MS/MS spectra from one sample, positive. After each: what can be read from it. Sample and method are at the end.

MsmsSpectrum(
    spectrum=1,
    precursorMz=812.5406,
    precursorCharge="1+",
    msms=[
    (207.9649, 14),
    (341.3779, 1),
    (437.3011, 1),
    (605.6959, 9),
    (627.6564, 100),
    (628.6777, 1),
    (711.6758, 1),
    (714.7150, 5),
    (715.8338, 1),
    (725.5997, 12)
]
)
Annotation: Ion formula probably C44H79NO10P+. A better scan would help confirm this. Much of the strong signal is not assigned to this ion. It comes off at 8.0 min.

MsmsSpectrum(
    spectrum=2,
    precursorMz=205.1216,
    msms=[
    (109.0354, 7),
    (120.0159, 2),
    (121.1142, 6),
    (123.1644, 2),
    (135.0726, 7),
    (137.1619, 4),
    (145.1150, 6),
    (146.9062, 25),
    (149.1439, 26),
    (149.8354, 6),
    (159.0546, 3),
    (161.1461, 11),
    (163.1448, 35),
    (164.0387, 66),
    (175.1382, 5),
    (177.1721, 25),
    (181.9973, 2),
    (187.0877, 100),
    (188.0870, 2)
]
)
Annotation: Composition C13H17O2+; not identified further. A better scan would help confirm this. Much of the strong signal is not assigned to this ion. It comes off at 8.1 min.

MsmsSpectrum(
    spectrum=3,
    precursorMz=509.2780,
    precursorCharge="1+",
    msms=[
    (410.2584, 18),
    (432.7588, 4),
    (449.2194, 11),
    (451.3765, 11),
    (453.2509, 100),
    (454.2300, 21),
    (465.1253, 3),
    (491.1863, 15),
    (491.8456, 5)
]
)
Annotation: Composition C29H43NaO4P+; not identified further. This ion alone may not settle the call. It comes off at 9.1 min.

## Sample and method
Sample origin: Homo sapiens
Instrument: LTQ Orbitrap Velos
This injection: method: lipidomics, positive mode; treatment: MERS-CoV expressing RFP infection; material: Calu-3 2B4 cells; time: 24 hours
Project: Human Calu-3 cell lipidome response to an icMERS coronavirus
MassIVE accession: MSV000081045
